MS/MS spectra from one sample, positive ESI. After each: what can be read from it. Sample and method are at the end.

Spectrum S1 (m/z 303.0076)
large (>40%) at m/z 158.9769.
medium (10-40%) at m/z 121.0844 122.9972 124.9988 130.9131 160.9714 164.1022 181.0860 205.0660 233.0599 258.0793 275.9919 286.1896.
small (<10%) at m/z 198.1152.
Best ion formula, uncertain: C15H9Cl2N2O+. This ion alone may not settle the call. Some main peaks are unassigned, so the spectrum may be mixed. RT = 5.3 min

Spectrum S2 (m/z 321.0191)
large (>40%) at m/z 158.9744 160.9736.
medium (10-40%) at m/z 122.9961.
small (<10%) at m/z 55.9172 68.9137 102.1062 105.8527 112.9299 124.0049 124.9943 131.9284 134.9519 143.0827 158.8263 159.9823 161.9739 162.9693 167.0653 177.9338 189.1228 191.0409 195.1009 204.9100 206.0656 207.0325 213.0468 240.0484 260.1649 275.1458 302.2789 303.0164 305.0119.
[M+H]+ of C15H10Cl2N2O2; best candidate, uncertain: lonidamine, O=C(O)c1nn(Cc2ccc(Cl)cc2Cl)c2ccccc12. (p = 0.61). RT = 5.3 min.
Possible structures for C15H10Cl2N2O2 [M+H]+ (probability): lonidamine, O=C(O)c1nn(Cc2ccc(Cl)cc2Cl)c2ccccc12, p=61%; none of these, p=39%
Peak assignments: 122.9961 C2H4ClN2O2+; 134.9519 C3HCl2N2+; 158.9744 C7H5Cl2+; 162.9693 C6H5Cl2O+; 213.0468 C14H10Cl+

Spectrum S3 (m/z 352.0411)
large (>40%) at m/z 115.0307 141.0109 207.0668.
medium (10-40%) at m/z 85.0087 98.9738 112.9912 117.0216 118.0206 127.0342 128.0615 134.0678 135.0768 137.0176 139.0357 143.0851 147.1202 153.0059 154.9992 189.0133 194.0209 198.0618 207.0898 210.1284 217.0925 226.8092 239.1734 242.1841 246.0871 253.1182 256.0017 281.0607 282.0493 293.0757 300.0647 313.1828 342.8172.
Likely Meloxicam, Cc1cnc(NC(=O)C2=C(O)c3ccccc3S(=O)(=O)N2C)s1 (C14H13N3O4S2, [M+H]+). Class: Benzothiazines. (p = 0.79). RT = 5.5 min.
Possible structures for C14H13N3O4S2 [M+H]+ (probability): Meloxicam, Cc1cnc(NC(=O)C2=C(O)c3ccccc3S(=O)(=O)N2C)s1, p=79%; COC1=C(C(=O)Nc2ncc(C)s2)NS(=O)(=O)c2ccccc21 (in silico), p=3%; none of these, p=18%
Peak assignments: 85.0087 C4H5S+; 98.9738 H3O4S+; 112.9912 CH5O4S+; 115.0307 C4H7N2S+ from *Nc1ncc(C)s1; 137.0176 C6H5N2S+; 141.0109 C5H5N2OS+ from *C(=O)Nc1ncc(C)s1; 143.0851 C11H11+; 207.0668 C11H11O4+; 246.0871 C12H12N3O3+; 281.0607 C12H13N2O4S+ loss of C2HNS

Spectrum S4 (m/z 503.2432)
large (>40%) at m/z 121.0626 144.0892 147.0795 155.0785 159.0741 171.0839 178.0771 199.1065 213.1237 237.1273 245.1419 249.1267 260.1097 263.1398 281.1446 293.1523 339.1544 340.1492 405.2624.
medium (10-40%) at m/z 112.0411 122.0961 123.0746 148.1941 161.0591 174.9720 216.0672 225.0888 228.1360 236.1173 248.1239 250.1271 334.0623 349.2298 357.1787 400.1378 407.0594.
Best ion formula, uncertain: C28H36FO7+. Some main peaks are unassigned, so the spectrum may be mixed. RT = 5.5 min

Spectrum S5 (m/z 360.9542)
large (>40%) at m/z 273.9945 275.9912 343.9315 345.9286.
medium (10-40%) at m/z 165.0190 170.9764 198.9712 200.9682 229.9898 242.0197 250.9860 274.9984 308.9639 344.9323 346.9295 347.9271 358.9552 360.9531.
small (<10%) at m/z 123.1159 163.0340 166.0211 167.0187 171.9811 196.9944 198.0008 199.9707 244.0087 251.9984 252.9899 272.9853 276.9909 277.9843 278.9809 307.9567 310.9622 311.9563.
Likely inorganic or metal-containing ion. (p = 0.80). RT = 5.5 min

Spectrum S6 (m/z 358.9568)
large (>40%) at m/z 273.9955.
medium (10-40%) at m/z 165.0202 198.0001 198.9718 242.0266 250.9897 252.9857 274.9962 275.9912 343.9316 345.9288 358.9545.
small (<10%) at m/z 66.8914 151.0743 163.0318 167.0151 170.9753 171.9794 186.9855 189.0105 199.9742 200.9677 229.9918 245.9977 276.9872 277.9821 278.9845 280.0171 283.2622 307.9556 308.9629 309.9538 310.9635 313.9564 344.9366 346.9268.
Likely Triclabendazole, CSc1nc2cc(Oc3cccc(Cl)c3Cl)c(Cl)cc2[nH]1 (C14H9Cl3N2OS, [M+H]+). RT = 5.6 min

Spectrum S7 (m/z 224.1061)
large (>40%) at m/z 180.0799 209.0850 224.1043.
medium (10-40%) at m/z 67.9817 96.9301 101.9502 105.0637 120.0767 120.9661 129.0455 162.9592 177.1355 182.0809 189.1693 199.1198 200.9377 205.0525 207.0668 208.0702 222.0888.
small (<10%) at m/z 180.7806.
The ion is C15H14NO+. Some main peaks are unassigned, so the spectrum may be mixed. RT = 5.6 min

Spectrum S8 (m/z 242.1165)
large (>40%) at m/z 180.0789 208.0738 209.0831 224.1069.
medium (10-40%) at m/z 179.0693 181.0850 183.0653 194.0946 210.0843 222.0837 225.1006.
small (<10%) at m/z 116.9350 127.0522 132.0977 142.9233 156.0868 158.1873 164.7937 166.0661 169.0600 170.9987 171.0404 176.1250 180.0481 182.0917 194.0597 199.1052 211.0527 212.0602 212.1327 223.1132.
Tentatively Mefenamic acid, Cc1cccc(Nc2ccccc2C(=O)O)c1C or a related isomer (C15H15NO2, [M+H]+). (p = 0.57). RT = 5.6 min.
Peak assignments: 127.0522 C10H7+; 166.0661 C12H8N+ loss of C3H8O2; 180.0789 C13H10N+ loss of C2H6O2; 194.0597 C13H8NO+ loss of C2H8O; 194.0946 C14H12N+ loss of CH4O2; 208.0738 C14H10NO+ loss of CH6O; 224.1069 C15H14NO+ loss of H2O

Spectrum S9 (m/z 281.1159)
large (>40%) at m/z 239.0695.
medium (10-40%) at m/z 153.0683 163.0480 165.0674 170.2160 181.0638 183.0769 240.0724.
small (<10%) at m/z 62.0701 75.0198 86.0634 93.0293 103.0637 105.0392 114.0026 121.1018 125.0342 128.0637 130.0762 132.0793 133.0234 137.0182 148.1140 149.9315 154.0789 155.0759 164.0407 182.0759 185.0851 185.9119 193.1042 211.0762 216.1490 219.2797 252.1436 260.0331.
[M+H]+ of C18H16O3; best candidate, uncertain: ipriflavone, CC(C)Oc1ccc2c(=O)c(-c3ccccc3)coc2c1. (p = 0.57). RT = 5.8 min.
Possible structures for C18H16O3 [M+H]+ (probability): ipriflavone, CC(C)Oc1ccc2c(=O)c(-c3ccccc3)coc2c1, p=57%; none of these, p=43%
Peak assignments: 153.0683 C12H9+; 165.0674 C13H9+; 181.0638 C13H9O+; 211.0762 C14H11O2+ loss of C4H6O; 239.0695 C15H11O3+ loss of C3H6

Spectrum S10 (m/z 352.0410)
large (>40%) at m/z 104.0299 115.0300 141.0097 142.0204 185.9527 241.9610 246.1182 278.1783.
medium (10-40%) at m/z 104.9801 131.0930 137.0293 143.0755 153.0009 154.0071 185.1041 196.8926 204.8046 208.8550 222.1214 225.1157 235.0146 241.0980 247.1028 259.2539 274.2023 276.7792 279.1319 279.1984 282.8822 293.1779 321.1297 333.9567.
[M+H]+ of C14H13N3O4S2; best candidate, uncertain: Meloxicam, Cc1cnc(NC(=O)C2=C(O)c3ccccc3S(=O)(=O)N2C)s1. RT = 6.2 min

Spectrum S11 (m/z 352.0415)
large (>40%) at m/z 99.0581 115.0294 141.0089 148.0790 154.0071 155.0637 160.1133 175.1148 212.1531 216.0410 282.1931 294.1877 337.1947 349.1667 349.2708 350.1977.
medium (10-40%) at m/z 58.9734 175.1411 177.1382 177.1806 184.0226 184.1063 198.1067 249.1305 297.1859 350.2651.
[M+H]+ of C14H13N3O4S2; best candidate, uncertain: Meloxicam, Cc1cnc(NC(=O)C2=C(O)c3ccccc3S(=O)(=O)N2C)s1. Some main peaks are unassigned, so the spectrum may be mixed. RT = 7.5 min

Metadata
Acquired on: maXis
Preparation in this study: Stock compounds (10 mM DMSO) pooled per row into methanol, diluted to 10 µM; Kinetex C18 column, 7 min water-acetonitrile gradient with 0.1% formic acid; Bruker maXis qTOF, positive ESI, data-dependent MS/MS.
Run details: extract: methanol; run type: standard; dose: 10 µM
Study: NIH Pharmacologically Active Library
Repository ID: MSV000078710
